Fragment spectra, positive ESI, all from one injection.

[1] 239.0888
57.070:41[C4H9+] 59.050:155[C3H7O+] 59.065:21 87.044:28[C4H7O2+] 89.060:143[C4H9O2+] 90.977:64 91.892:25 105.033:111[C7H5O+] 109.101:36[C8H13+] 113.046:30 123.117:35 133.086:50[C6H13O3+] 163.075:132[C10H11O2+] 192.173:26 221.151:31 239.089:999[C10H16NaO5+ precursor]
Call: Tentatively Lactone G (AA-DEG), O=C1CCCCC(=O)OCCOCCO1 (C10H16O5, [M+Na]+). Another ion of the same compound would help confirm this. Confidence 0.56. Retention 6.6 min.

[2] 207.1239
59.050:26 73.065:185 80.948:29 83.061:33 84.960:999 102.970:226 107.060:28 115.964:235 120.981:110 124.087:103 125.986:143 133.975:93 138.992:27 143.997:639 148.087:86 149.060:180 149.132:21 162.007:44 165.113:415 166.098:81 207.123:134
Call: Tentative composition C10H15N4O+. The call may need more than this one scan. Much of the strong signal is not assigned to this ion. Retention 7.8 min.

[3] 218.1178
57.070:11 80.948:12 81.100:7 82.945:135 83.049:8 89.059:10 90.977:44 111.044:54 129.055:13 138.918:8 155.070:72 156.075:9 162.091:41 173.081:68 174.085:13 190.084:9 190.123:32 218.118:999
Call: Tentative composition C13H16NO2+. The call may need more than this one scan. Retention 7.1 min.

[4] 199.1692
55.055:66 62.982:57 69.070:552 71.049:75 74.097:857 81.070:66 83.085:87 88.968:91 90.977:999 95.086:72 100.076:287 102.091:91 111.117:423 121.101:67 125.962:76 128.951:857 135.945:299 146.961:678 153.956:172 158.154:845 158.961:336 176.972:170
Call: Tentative composition C12H23O2+. Much of the strong signal is not assigned to this ion. Retention 7.0 min.

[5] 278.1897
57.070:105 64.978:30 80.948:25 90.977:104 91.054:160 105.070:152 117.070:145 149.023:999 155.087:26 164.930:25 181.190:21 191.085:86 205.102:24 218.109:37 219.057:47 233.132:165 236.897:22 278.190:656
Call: Composition C20H24N+; not identified further. Retention 7.6 min.

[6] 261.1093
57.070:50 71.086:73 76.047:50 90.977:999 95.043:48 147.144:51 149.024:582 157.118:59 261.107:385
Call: Fragments with one fitting formula: 71.086 C5H11+, 57.070 C4H9+. No formula scored well. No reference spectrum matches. Retention 6.8 min.

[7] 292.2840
57.070:332[C4H9+] 59.050:25 71.086:273[C5H11+] 85.101:231[C6H13+] 89.060:747 99.117:25 107.070:999[C4H11O3+] 149.023:25 275.258:140[C16H35O3+]
Call: Tentatively 2-(2-dodecoxyethoxy)ethanol, CCCCCCCCCCCCOCCOCCO or a related isomer (C16H34O3, [M+NH4]+). Confidence 0.57. Retention 7.1 min.
Candidates for C16H34O3 [M+NH4]+, with the chance of each: 2-(2-dodecoxyethoxy)ethanol, CCCCCCCCCCCCOCCOCCO (57%); not listed (43%)

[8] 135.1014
59.047:44 59.050:285[C3H7O+] 71.029:83 73.065:999[C4H9O+ (piece *CCOCC)] 74.907:45 79.054:55 81.101:41 83.038:48 89.060:212[C4H9O2+] 91.001:65 91.054:346 107.086:183 124.059:43
Call: [M+H]+ of C6H14O3, probably 2-(2-Ethoxyethoxy)ethanol, CCOCCOCCO. A better scan would help confirm this. Confidence 0.75. Retention 6.7 min.
Candidates for C6H14O3 [M+H]+, with the chance of each: 2-(2-Ethoxyethoxy)ethanol, CCOCCOCCO (75%); not listed (25%)

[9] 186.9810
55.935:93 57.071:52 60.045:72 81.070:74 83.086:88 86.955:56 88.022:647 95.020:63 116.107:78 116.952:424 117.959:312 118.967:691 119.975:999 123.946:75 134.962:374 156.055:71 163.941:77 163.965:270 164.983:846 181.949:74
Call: Likely inorganic or metal-containing ion. Confidence 0.80. Retention 7.3 min.

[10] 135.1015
59.050:199[C3H7O+] 67.076:47 71.030:61 73.065:999[C4H9O+] 76.061:38 77.069:36 79.054:42 89.060:171[C4H9O2+] 91.000:71 91.054:172 94.065:52 100.006:50 107.049:72 107.086:343
Call: Likely formula C6H14O3 ([M+H]+, ion C6H15O3+). A better scan would help confirm this. Confidence 0.91. Retention 7.4 min.
Candidates for C6H14O3 [M+H]+, with the chance of each: 2-(2-Ethoxyethoxy)ethanol, CCOCCOCCO (41%); not listed (59%)

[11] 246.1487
90.977:7 119.085:8 124.087:62 190.086:56[C11H12NO2+] 217.108:8 218.118:366[C13H16NO2+] 219.121:17 246.149:999[C15H20NO2+ precursor]
Call: Tentative composition C15H20NO2+. Confidence 0.80. Retention 6.2 min.

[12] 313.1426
57.070:21 91.054:999[C7H7+] 95.049:23 97.102:20 149.023:396[C8H5O3+] 189.161:22 265.017:20 266.909:34 268.096:587 286.107:373 294.969:24 309.895:22
Call: Likely Benzyl butyl phthalate, CCCCOC(=O)c1ccccc1C(=O)OCc1ccccc1 or a close isomer (C19H20O4, [M+H]+). Confidence 0.71. Retention 6.6 min.
Candidates for C19H20O4 [M+H]+, with the chance of each: Benzyl butyl phthalate, CCCCOC(=O)c1ccccc1C(=O)OCc1ccccc1 (71%); not listed (29%)

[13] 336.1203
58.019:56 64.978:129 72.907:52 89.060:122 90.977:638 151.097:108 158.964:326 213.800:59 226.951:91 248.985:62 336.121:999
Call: Composition C18H19NNaO4+; not identified further. Another ion of the same compound would help confirm this. Retention 7.2 min.

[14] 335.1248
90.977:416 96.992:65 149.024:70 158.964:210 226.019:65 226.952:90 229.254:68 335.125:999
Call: Composition C19H20NaO4+; not identified further. Another ion of the same compound would help confirm this. Retention 6.6 min.

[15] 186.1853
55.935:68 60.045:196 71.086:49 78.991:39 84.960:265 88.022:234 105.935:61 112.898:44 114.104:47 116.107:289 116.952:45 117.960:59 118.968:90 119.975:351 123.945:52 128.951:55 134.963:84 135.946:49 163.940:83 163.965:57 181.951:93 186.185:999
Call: Likely formula C11H23NO ([M+H]+, ion C11H24NO+). Retention 6.2 min.

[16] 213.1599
52.973:32 57.071:40[C4H9+] 60.045:80[C2H6NO+] 83.086:71[C6H11+] 85.065:53[C5H9O+] 88.076:999[C4H10NO+] 95.086:84[C7H11+] 97.065:60[C6H9O+] 135.117:58[C10H15+] 141.001:89 149.941:53 213.161:334[C11H21N2O2+ precursor]
Call: Likely formula C11H20N2O2 ([M+H]+, ion C11H21N2O2+). Confidence 0.75. Retention 6.2 min.

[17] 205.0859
57.070:394[C4H9+ (piece *CCCC)] 87.044:68[C4H7O2+] 113.964:229 116.053:23 121.028:25 131.974:107 149.023:999[C8H5O3+ (piece *C(=O)c1ccccc1C(=O)O)] 150.027:28
Call: [M+H-H2O]+ of C12H14O4, probably Monobutyl phthalate, CCCCOC(=O)c1ccccc1C(=O)O. Confidence 0.72. Retention 6.6 min.
Candidates for C12H14O4 [M+H-H2O]+, with the chance of each: Monobutyl phthalate, CCCCOC(=O)c1ccccc1C(=O)O (72%); not listed (28%)

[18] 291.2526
56.923:44 57.070:329[C4H9+] 71.086:217[C5H11+] 85.101:110[C6H13+] 89.060:999 90.977:65 133.086:84 144.183:56 151.097:254[C6H15O4+] 233.024:56 249.913:51
Call: Likely 2-[2-(2-decoxyethoxy)ethoxy]ethanol, CCCCCCCCCCOCCOCCOCCO or a close isomer (C16H34O4, [M+H]+). Confidence 0.73. Retention 6.2 min.
Candidates for C16H34O4 [M+H]+, with the chance of each: 2-[2-(2-decoxyethoxy)ethoxy]ethanol, CCCCCCCCCCOCCOCCOCCO (73%); not listed (27%)

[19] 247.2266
57.070:449[C4H9+] 71.000:50 71.086:449[C5H11+] 85.101:394[C6H13+] 86.960:59 89.060:714 107.070:502[C4H11O3+] 124.087:999 188.070:222 216.103:616 234.113:234
Call: Composition C14H31O3+; not identified further. Likely class: Organooxygen compounds. Confidence 0.99. Retention 6.2 min.

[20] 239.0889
52.018:20 57.070:33[C4H9+] 59.050:44[C3H7O+] 79.012:20 87.044:38[C4H7O2+] 89.060:155[C4H9O2+] 90.977:120 95.085:26[C7H11+] 105.034:55[C7H5O+] 133.086:24[C6H13O3+] 163.076:107[C10H11O2+] 165.867:25 172.096:32 239.089:999[C10H16NaO5+ precursor]
Call: Tentatively Lactone G (AA-DEG), O=C1CCCCC(=O)OCCOCCO1 (C10H16O5, [M+Na]+). Another ion of the same compound would help confirm this. Confidence 0.51. Retention 7.4 min.

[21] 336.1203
57.070:35[C4H9+] 71.086:67[C5H11+] 79.029:28 85.101:46[C6H13+] 89.060:263 90.977:74 99.119:31 133.087:45 148.047:34 195.123:48 195.872:32 202.908:29 236.139:32 336.120:999[C18H19NNaO4+ precursor]
Call: [M+Na]+ of C18H19NO4, probably Coumarin 314, CCOC(=O)c1cc2cc3c4c(c2oc1=O)CCCN4CCC3. Another ion of the same compound would help confirm this. Confidence 0.89. Retention 6.1 min.

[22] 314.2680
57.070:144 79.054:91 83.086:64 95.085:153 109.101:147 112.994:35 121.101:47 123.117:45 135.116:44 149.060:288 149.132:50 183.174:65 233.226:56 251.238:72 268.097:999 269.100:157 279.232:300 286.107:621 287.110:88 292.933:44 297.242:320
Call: Likely formula C18H32O3 ([M+NH4]+, ion C18H36NO3+). Much of the strong signal is not assigned to this ion. Retention 7.2 min.

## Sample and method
MS platform: Q Exactive
Preparation in this study: Fecal samples (200 mg in 1 ml) extracted and analysed by C18 reversed-phase UHPLC on a Thermo Q Exactive in positive mode.
Method: C18 RP UHPLC positive, Q Exactive
Run type: standard
Material: standard mix
Data set: Neurogerm Core buffer-stored samples.
